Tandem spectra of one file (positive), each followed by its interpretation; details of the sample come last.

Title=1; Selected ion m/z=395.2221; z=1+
m=81.070;h=6 C6H9+,
m=89.060;h=11,
m=95.049;h=6 C6H7O+,
m=123.080;h=6 C8H11O+,
m=133.086;h=9,
m=151.076;h=32 C9H11O2+,
m=175.076;h=7 C11H11O2+,
m=187.112;h=8 C13H15O+,
m=189.128;h=9 C13H17O+,
m=191.071;h=14 C11H11O3+,
m=207.138;h=17 C13H19O2+,
m=229.123;h=9 C15H17O2+,
m=253.159;h=12 C18H21O+,
m=257.117;h=19 C16H17O3+,
m=307.118;h=6,
m=335.201;h=7 C23H27O2+ (loss of C2H4O2),
m=377.208;h=7,
m=395.222;h=100 precursor
Interpretation: Tentative composition C25H31O4+. (p = 0.86). Eluted at 7.6 min.

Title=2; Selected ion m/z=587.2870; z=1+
m=108.081;h=14 C7H10N+,
m=134.060;h=7 C8H8NO+,
m=136.076;h=5 C8H10NO+,
m=146.060;h=68 C9H8NO+,
m=150.092;h=12 C9H12NO+,
m=164.071;h=22 C9H10NO2+,
m=182.082;h=28 C9H12NO3+,
m=255.150;h=20 C16H19N2O+,
m=283.144;h=100 C17H19N2O2+,
m=438.203;h=15 C24H28N3O5+,
m=587.289;h=5 precursor
Interpretation: C33H39N4O6+; most likely C33H38N4O6 as [M+H]+. No structure assigned. (p = 0.87). Eluted at 7.6 min.
Candidates for C33H38N4O6 [M+H]+, with the chance of each: C=CC1=C(C)C(Cc2[nH]c(C3CC(=O)c4c3[nH]c(Cc3[nH]c(C=O)c(C)c3CCO)c4C)c(CCC(=O)O)c2C)NC1=O (12%); none of these (88%)

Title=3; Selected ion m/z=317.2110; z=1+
m=93.070;h=41 C7H9+,
m=95.049;h=43 C6H7O+,
m=105.070;h=37 C8H9+,
m=107.086;h=53 C8H11+,
m=109.101;h=97 C8H13+,
m=119.086;h=76 C9H11+,
m=121.101;h=37 C9H13+,
m=131.086;h=42 C10H11+,
m=133.101;h=46 C10H13+,
m=137.096;h=67 C9H13O+,
m=143.086;h=67 C11H11+,
m=145.101;h=61 C11H13+,
m=151.076;h=49 C9H11O2+,
m=161.097;h=46 C11H13O+,
m=162.055;h=100,
m=189.128;h=38 C13H17O+,
m=299.200;h=53,
m=317.212;h=88 precursor
Interpretation: Composition C20H29O3+; not identified further. (p = 1.00). Eluted at 7.6 min.

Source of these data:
Sample origin: Pseudo-nitzschia hasleana
Mass spectrometer: Q-Exactive
Material: culture dissolved organic matter
Extract: unfiltered
Data set: Pseudonitzschia Metabolomes
Tags: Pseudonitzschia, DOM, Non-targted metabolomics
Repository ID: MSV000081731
